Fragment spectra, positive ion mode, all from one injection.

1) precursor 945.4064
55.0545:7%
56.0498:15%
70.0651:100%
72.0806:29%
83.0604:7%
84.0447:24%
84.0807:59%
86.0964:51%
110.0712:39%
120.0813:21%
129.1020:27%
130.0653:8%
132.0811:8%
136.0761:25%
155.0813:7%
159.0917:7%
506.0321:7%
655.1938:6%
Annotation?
Small ions: 86.0964 C5H12N+, 84.0807 C5H10N+, 70.0651 C4H8N+. Commonly read as 86.0964 (leucine or isoleucine immonium), 84.0807 (lysine or pipecolate immonium), 70.0651 (proline immonium), though other structures fit. Eluted at 6.0 min.

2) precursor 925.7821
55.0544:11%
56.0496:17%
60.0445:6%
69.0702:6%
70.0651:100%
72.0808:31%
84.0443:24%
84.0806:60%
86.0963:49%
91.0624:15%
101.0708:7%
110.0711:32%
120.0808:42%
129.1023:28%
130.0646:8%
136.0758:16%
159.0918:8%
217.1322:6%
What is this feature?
Small ions: 86.0963 C5H12N+, 84.0806 C5H10N+, 70.0651 C4H8N+. Commonly read as 86.0963 (leucine or isoleucine immonium), 84.0806 (lysine or pipecolate immonium), 70.0651 (proline immonium), though other structures fit. Eluted at 6.0 min.

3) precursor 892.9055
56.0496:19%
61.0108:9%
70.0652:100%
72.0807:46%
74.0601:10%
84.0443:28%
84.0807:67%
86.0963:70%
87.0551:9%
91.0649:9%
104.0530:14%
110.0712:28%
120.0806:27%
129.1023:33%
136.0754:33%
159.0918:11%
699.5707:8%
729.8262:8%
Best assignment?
Small ions: 86.0963 C5H12N+, 84.0807 C5H10N+, 70.0652 C4H8N+. Commonly read as 86.0963 (leucine or isoleucine immonium), 84.0807 (lysine or pipecolate immonium), 70.0652 (proline immonium), though other structures fit. Eluted at 5.7 min.

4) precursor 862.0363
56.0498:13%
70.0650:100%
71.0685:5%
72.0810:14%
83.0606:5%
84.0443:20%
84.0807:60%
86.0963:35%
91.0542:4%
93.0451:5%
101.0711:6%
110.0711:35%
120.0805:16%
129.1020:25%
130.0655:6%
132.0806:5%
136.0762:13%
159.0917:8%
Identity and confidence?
Small ions: 110.0711 C5H8N3+, 84.0807 C5H10N+, 70.0650 C4H8N+. Commonly read as 110.0711 (histidine immonium), 84.0807 (lysine or pipecolate immonium), 70.0650 (proline immonium), though other structures fit. Eluted at 5.9 min.

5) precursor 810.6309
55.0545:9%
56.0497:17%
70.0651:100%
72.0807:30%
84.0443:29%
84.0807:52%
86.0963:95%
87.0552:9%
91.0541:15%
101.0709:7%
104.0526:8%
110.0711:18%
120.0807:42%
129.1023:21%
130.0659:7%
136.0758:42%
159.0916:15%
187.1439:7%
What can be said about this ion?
Small ions: 86.0963 C5H12N+, 84.0807 C5H10N+, 70.0651 C4H8N+. Commonly read as 86.0963 (leucine or isoleucine immonium), 84.0807 (lysine or pipecolate immonium), 70.0651 (proline immonium), though other structures fit. Eluted at 6.1 min.

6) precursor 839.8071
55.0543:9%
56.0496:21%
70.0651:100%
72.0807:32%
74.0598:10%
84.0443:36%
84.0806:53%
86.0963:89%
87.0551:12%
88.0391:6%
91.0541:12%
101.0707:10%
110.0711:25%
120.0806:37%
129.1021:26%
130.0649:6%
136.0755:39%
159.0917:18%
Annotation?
Small ions: 86.0963 C5H12N+, 84.0806 C5H10N+, 70.0651 C4H8N+. Commonly read as 86.0963 (leucine or isoleucine immonium), 84.0806 (lysine or pipecolate immonium), 70.0651 (proline immonium), though other structures fit. Eluted at 5.9 min.

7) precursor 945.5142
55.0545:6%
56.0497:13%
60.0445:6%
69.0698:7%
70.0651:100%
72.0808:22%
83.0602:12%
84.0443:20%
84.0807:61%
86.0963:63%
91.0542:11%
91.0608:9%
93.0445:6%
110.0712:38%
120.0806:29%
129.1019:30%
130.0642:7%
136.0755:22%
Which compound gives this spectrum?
Small ions: 86.0963 C5H12N+, 84.0807 C5H10N+, 70.0651 C4H8N+. Commonly read as 86.0963 (leucine or isoleucine immonium), 84.0807 (lysine or pipecolate immonium), 70.0651 (proline immonium), though other structures fit. Eluted at 6.1 min.

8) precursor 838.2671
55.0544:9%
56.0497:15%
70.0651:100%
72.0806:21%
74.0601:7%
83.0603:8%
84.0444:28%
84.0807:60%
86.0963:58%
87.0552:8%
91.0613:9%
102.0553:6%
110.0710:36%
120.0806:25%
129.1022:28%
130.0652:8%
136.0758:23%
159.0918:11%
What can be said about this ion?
Small ions: 86.0963 C5H12N+, 84.0807 C5H10N+, 70.0651 C4H8N+. Commonly read as 86.0963 (leucine or isoleucine immonium), 84.0807 (lysine or pipecolate immonium), 70.0651 (proline immonium), though other structures fit. Eluted at 5.7 min.

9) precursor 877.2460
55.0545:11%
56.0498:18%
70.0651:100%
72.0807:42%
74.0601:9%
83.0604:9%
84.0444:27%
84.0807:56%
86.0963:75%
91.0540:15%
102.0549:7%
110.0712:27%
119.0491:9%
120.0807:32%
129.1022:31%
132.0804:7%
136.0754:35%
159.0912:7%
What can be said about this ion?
Small ions: 86.0963 C5H12N+, 84.0807 C5H10N+, 70.0651 C4H8N+. Commonly read as 86.0963 (leucine or isoleucine immonium), 84.0807 (lysine or pipecolate immonium), 70.0651 (proline immonium), though other structures fit. Eluted at 5.7 min.

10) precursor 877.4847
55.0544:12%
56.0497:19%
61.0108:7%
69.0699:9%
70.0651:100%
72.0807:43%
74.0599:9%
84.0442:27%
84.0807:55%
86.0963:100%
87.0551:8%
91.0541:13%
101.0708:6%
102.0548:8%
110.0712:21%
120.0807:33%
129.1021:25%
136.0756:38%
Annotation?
Small ions: 86.0963 C5H12N+, 84.0807 C5H10N+, 70.0651 C4H8N+. Commonly read as 86.0963 (leucine or isoleucine immonium), 84.0807 (lysine or pipecolate immonium), 70.0651 (proline immonium), though other structures fit. Eluted at 5.7 min.

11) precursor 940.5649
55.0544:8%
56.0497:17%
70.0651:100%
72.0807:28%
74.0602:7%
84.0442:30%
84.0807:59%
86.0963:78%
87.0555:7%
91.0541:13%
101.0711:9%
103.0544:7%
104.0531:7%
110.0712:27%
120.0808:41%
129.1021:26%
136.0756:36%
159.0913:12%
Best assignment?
Small ions: 86.0963 C5H12N+, 84.0807 C5H10N+, 70.0651 C4H8N+. Commonly read as 86.0963 (leucine or isoleucine immonium), 84.0807 (lysine or pipecolate immonium), 70.0651 (proline immonium), though other structures fit. Eluted at 5.8 min.

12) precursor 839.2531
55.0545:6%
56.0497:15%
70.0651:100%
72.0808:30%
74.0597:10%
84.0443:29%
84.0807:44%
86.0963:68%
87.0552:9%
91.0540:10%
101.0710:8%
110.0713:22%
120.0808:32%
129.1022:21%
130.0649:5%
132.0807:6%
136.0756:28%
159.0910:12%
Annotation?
Small ions: 86.0963 C5H12N+, 84.0807 C5H10N+, 70.0651 C4H8N+. Commonly read as 86.0963 (leucine or isoleucine immonium), 84.0807 (lysine or pipecolate immonium), 70.0651 (proline immonium), though other structures fit. Eluted at 6.0 min.

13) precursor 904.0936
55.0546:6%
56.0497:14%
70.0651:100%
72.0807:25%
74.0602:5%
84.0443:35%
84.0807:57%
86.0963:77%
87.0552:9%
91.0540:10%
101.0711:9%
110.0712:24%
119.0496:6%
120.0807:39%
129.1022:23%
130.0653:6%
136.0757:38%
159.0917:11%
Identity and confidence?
Small ions: 86.0963 C5H12N+, 84.0807 C5H10N+, 70.0651 C4H8N+. Commonly read as 86.0963 (leucine or isoleucine immonium), 84.0807 (lysine or pipecolate immonium), 70.0651 (proline immonium), though other structures fit. Eluted at 6.0 min.

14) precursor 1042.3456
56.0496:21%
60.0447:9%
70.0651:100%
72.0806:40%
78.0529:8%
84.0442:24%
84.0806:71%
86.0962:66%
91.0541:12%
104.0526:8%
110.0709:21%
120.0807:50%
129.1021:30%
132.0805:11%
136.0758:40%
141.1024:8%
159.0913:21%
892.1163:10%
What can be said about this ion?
Small ions: 86.0962 C5H12N+, 84.0806 C5H10N+, 70.0651 C4H8N+. Commonly read as 86.0962 (leucine or isoleucine immonium), 84.0806 (lysine or pipecolate immonium), 70.0651 (proline immonium), though other structures fit. Eluted at 6.1 min.

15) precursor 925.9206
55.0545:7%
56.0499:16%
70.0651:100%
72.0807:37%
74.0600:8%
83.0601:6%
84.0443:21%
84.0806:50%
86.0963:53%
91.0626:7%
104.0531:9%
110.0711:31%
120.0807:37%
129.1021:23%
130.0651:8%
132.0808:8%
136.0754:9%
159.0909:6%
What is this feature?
Small ions: 86.0963 C5H12N+, 84.0806 C5H10N+, 70.0651 C4H8N+. Commonly read as 86.0963 (leucine or isoleucine immonium), 84.0806 (lysine or pipecolate immonium), 70.0651 (proline immonium), though other structures fit. Eluted at 6.1 min.

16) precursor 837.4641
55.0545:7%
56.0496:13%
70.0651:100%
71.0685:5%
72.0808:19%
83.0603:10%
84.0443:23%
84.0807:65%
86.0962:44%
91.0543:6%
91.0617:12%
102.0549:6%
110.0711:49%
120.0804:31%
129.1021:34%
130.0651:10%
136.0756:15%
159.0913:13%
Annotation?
Small ions: 110.0711 C5H8N3+, 84.0807 C5H10N+, 70.0651 C4H8N+. Commonly read as 110.0711 (histidine immonium), 84.0807 (lysine or pipecolate immonium), 70.0651 (proline immonium), though other structures fit. Eluted at 6.0 min.

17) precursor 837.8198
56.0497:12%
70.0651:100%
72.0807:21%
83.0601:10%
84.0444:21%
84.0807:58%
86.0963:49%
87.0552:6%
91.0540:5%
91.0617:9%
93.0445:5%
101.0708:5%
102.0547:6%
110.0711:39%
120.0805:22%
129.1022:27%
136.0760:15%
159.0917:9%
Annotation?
Small ions: 86.0963 C5H12N+, 84.0807 C5H10N+, 70.0651 C4H8N+. Commonly read as 86.0963 (leucine or isoleucine immonium), 84.0807 (lysine or pipecolate immonium), 70.0651 (proline immonium), though other structures fit. Eluted at 5.7 min.

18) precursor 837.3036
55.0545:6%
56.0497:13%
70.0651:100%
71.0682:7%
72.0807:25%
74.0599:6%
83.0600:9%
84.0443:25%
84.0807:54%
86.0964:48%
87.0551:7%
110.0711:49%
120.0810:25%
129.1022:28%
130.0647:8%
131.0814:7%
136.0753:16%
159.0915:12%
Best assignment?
Small ions: 110.0711 C5H8N3+, 84.0807 C5H10N+, 70.0651 C4H8N+. Commonly read as 110.0711 (histidine immonium), 84.0807 (lysine or pipecolate immonium), 70.0651 (proline immonium), though other structures fit. Eluted at 5.8 min.

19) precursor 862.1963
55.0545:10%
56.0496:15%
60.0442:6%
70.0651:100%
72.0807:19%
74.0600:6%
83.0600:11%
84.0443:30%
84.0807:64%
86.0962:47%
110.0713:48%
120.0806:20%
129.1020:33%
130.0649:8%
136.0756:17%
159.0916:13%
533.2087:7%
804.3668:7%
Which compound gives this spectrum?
Small ions: 110.0713 C5H8N3+, 84.0807 C5H10N+, 70.0651 C4H8N+. Commonly read as 110.0713 (histidine immonium), 84.0807 (lysine or pipecolate immonium), 70.0651 (proline immonium), though other structures fit. Eluted at 6.1 min.

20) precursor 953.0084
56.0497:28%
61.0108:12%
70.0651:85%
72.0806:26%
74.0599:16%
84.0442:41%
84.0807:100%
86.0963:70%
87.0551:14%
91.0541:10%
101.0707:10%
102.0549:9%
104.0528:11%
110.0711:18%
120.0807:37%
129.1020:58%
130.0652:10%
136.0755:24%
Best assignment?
Small ions: 86.0963 C5H12N+, 84.0807 C5H10N+, 70.0651 C4H8N+. Commonly read as 86.0963 (leucine or isoleucine immonium), 84.0807 (lysine or pipecolate immonium), 70.0651 (proline immonium), though other structures fit. Eluted at 6.1 min.

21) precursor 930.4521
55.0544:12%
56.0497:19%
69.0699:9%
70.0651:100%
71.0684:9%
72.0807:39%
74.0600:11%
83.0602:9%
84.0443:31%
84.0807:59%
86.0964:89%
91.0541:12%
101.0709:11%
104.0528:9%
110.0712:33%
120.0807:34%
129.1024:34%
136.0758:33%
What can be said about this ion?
Small ions: 86.0964 C5H12N+, 84.0807 C5H10N+, 70.0651 C4H8N+. Commonly read as 86.0964 (leucine or isoleucine immonium), 84.0807 (lysine or pipecolate immonium), 70.0651 (proline immonium), though other structures fit. Eluted at 5.7 min.

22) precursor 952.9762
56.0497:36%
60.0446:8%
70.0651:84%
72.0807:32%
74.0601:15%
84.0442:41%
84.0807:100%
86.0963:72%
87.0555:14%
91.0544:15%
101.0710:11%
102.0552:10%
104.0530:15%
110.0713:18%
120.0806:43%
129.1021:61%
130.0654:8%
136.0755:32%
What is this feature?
Small ions: 86.0963 C5H12N+, 84.0807 C5H10N+, 70.0651 C4H8N+. Commonly read as 86.0963 (leucine or isoleucine immonium), 84.0807 (lysine or pipecolate immonium), 70.0651 (proline immonium), though other structures fit. Eluted at 6.1 min.

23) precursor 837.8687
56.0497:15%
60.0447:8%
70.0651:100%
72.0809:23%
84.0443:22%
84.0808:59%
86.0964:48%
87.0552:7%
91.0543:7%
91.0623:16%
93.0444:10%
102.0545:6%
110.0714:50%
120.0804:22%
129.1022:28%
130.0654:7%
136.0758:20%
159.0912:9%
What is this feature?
Small ions: 110.0714 C5H8N3+, 84.0808 C5H10N+, 70.0651 C4H8N+. Commonly read as 110.0714 (histidine immonium), 84.0808 (lysine or pipecolate immonium), 70.0651 (proline immonium), though other structures fit. Eluted at 5.8 min.

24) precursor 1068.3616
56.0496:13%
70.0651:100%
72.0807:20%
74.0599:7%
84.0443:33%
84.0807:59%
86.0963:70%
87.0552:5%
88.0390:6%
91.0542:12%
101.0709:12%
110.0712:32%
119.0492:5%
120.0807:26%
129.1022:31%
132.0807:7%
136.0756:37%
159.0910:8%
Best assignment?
Assigned ions: 110.0712 C5H8N3+, 86.0963 C5H12N+, 84.0807 C5H10N+, 84.0443 C4H6NO+, 72.0807 C4H10N+, 70.0651 C4H8N+. Best ion formula, uncertain: C48H62N9O13S3+. Eluted at 5.8 min.

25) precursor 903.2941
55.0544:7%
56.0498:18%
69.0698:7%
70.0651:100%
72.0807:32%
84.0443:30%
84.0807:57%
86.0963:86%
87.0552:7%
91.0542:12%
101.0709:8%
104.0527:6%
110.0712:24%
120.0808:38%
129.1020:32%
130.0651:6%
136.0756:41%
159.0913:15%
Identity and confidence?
Small ions: 86.0963 C5H12N+, 84.0807 C5H10N+, 70.0651 C4H8N+. Commonly read as 86.0963 (leucine or isoleucine immonium), 84.0807 (lysine or pipecolate immonium), 70.0651 (proline immonium), though other structures fit. Eluted at 5.8 min.

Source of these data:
Organism or sample type: Mus musculus
Mass spectrometer: Q Exactive
Preparation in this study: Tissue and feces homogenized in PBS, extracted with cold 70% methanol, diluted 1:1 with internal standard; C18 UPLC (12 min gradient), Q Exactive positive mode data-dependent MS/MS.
Extract: 70% methanol
Material: liver
Genotype: wild type
Project: BAAT knockout mouse metabolome
MassIVE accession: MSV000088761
